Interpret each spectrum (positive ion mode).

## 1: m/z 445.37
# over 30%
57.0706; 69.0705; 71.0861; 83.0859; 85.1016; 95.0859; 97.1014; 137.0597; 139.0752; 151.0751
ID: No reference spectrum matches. Formula: undetermined. Fragments with one fitting formula: 137.0597 C8H9O2+, 97.1014 C7H13+, 95.0859 C7H11+, 85.1016 C6H13+, 83.0859 C6H11+. It comes off at 575 s.

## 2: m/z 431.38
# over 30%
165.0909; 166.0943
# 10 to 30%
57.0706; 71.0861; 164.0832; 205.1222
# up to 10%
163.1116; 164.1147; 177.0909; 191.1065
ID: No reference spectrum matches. Formula: undetermined. Fragments with one fitting formula: 163.1116 C11H15O+. It comes off at 577 s.

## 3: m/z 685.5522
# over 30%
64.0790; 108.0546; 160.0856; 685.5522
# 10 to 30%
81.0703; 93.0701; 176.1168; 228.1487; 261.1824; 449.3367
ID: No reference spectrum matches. Formula: undetermined. Fragments with one fitting formula: 93.0701 C7H9+, 81.0703 C6H9+. It comes off at 577 s.

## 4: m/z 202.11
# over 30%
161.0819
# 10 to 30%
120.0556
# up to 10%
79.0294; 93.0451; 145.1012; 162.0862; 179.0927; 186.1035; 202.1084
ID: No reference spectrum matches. Formula: undetermined. Fragments with one fitting formula: 161.0819 C8H9N4+, 120.0556 C6H6N3+, 93.0451 C5H5N2+, 79.0294 C4H3N2+. It comes off at 577 s.

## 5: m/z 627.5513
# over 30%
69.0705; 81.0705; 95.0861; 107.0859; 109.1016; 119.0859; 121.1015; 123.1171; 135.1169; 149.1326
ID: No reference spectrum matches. Formula: undetermined. Fragments with one fitting formula: 149.1326 C11H17+, 123.1171 C9H15+, 119.0859 C9H11+, 109.1016 C8H13+, 107.0859 C8H11+, 95.0861 C7H11+. It comes off at 578 s.

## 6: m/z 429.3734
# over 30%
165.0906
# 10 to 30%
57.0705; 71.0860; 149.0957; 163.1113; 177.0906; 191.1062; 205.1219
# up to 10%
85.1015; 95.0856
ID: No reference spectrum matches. Formula: undetermined. Fragments with one fitting formula: 95.0856 C7H11+, 85.1015 C6H13+, 71.0860 C5H11+. It comes off at 578 s.

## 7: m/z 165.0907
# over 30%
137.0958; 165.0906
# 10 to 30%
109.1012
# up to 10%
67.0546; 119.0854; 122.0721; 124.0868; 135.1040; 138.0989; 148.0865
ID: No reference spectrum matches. Formula: undetermined. Fragments with one fitting formula: 137.0958 C9H13O+, 124.0868 C6H10N3+, 119.0854 C9H11+, 109.1012 C8H13+, 67.0546 C5H7+. It comes off at 578 s.

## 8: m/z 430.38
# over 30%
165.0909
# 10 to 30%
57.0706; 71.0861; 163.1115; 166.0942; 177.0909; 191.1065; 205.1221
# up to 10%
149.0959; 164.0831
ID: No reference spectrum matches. Formula: undetermined. Fragments with one fitting formula: 163.1115 C11H15O+, 149.0959 C10H13O+. It comes off at 579 s.

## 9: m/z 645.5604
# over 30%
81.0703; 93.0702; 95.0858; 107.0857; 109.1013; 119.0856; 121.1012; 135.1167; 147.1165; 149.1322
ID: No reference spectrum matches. Formula: undetermined. Fragments with one fitting formula: 149.1322 C11H17+, 147.1165 C11H15+, 119.0856 C9H11+, 109.1013 C8H13+, 107.0857 C8H11+, 95.0858 C7H11+, 93.0702 C7H9+, 81.0703 C6H9+. It comes off at 579 s.

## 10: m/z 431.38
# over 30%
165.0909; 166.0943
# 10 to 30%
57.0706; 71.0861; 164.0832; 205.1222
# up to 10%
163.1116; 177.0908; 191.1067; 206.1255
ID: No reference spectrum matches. Formula: undetermined. Fragments with one fitting formula: 163.1116 C11H15O+. It comes off at 580 s.

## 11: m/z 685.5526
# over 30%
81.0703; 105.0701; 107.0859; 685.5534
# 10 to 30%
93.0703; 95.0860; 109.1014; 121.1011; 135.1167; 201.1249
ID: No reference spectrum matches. Formula: undetermined. Fragments with one fitting formula: 109.1014 C8H13+, 107.0859 C8H11+, 105.0701 C8H9+, 95.0860 C7H11+, 93.0703 C7H9+, 81.0703 C6H9+. It comes off at 580 s.

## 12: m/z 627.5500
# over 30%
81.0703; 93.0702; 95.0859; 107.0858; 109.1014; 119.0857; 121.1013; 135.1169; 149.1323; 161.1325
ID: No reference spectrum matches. Formula: undetermined. Fragments with one fitting formula: 161.1325 C12H17+, 149.1323 C11H17+, 119.0857 C9H11+, 109.1014 C8H13+, 107.0858 C8H11+, 95.0859 C7H11+, 93.0702 C7H9+, 81.0703 C6H9+. It comes off at 580 s.

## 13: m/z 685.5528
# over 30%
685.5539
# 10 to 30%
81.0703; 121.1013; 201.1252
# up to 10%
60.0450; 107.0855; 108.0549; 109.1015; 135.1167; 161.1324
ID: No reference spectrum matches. Formula: undetermined. Fragments with one fitting formula: 161.1324 C12H17+, 109.1015 C8H13+, 107.0855 C8H11+, 81.0703 C6H9+. It comes off at 581 s.

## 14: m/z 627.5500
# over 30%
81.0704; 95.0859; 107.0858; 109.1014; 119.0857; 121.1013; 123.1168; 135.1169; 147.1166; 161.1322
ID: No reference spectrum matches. Formula: undetermined. Fragments with one fitting formula: 161.1322 C12H17+, 147.1166 C11H15+, 123.1168 C9H15+, 119.0857 C9H11+, 109.1014 C8H13+, 107.0858 C8H11+, 95.0859 C7H11+, 81.0704 C6H9+. It comes off at 581 s.

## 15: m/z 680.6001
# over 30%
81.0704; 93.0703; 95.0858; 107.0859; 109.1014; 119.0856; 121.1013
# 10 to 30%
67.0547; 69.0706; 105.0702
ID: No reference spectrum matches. Formula: undetermined. Fragments with one fitting formula: 119.0856 C9H11+, 109.1014 C8H13+, 107.0859 C8H11+, 105.0702 C8H9+, 95.0858 C7H11+, 93.0703 C7H9+, 81.0704 C6H9+, 67.0547 C5H7+. It comes off at 581 s.

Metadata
Species: Euphorbiaceae
Instrument: Q-Exactive Plus
Preparation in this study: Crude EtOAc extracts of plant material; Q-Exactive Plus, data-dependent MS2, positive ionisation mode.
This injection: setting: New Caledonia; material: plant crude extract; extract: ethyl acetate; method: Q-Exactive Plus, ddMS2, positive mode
Data set: New Caledonian Euphorbiaceae part1
Tags: euphorbiaceae, new-caledonia
Repository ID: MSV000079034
